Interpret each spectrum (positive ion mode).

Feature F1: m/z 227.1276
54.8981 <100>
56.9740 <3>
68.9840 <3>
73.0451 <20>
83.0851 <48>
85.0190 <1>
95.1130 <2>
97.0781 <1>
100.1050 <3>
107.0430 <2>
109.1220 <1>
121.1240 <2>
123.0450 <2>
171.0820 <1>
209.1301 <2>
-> Ion formula C12H19O4+; adduct and structure open. A better scan would help confirm this. Much of the strong signal is not assigned to this ion. Elutes at 33.4 min.

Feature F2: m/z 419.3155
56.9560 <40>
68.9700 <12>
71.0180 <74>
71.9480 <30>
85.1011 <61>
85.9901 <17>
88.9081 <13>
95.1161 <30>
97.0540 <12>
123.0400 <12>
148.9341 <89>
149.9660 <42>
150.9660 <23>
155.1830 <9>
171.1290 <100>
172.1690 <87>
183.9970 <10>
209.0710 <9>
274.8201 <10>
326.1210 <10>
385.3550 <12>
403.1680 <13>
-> Tentative composition C26H43O4+. Much of the strong signal is not assigned to this ion. Elutes at 33.4 min.

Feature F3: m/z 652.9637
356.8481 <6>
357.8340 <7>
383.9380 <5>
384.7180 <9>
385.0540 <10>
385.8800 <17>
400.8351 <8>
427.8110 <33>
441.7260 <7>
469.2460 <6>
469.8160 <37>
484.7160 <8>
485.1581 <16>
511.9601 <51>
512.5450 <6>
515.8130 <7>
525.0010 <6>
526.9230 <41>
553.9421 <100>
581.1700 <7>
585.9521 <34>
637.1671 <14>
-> Reads as inorganic or metal-containing ion. Elutes at 33.4 min.

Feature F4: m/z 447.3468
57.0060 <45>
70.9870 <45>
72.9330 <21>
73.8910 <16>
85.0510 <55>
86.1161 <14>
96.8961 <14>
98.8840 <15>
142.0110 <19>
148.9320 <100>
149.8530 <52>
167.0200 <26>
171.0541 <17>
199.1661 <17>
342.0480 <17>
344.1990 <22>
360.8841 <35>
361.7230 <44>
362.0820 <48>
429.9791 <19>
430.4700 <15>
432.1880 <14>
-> Tentative composition C28H47O4+. Much of the strong signal is not assigned to this ion. Elutes at 33.4 min.

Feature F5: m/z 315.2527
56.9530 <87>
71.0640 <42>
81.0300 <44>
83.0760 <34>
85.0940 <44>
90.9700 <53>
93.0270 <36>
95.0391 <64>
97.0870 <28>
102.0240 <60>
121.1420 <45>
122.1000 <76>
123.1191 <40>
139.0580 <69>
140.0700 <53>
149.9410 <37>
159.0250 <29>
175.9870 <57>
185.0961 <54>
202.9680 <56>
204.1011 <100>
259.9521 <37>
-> Ion formula C18H35O4+; adduct and structure open. A better scan would help confirm this. Much of the strong signal is not assigned to this ion. Elutes at 33.4 min.

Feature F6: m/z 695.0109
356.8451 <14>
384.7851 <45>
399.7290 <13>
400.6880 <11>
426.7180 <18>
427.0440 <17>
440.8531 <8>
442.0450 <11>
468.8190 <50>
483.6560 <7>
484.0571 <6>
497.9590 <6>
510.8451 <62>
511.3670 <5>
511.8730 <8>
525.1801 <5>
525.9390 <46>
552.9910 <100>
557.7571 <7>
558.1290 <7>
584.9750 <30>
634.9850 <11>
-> Reads as inorganic or metal-containing ion. Elutes at 33.4 min.

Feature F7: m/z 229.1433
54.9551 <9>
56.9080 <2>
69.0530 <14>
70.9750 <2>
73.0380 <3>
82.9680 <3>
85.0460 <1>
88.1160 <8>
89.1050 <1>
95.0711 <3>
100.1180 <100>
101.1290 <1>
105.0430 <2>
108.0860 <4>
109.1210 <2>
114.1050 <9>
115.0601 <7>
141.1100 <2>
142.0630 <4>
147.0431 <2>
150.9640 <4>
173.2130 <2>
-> Tentative composition C12H21O4+. Another ion of the same compound would help confirm this. Much of the strong signal is not assigned to this ion. Elutes at 33.4 min.

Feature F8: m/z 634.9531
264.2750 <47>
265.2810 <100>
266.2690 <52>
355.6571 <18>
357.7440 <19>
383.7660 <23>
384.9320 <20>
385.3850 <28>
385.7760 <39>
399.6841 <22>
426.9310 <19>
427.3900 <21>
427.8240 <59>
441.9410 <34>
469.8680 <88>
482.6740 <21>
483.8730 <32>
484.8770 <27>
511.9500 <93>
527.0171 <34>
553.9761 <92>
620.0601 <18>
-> Reads as inorganic or metal-containing ion. Elutes at 33.4 min.

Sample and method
Sample origin: Homo sapiens
Mass spectrometer: Orbitrap Eclipse
Sample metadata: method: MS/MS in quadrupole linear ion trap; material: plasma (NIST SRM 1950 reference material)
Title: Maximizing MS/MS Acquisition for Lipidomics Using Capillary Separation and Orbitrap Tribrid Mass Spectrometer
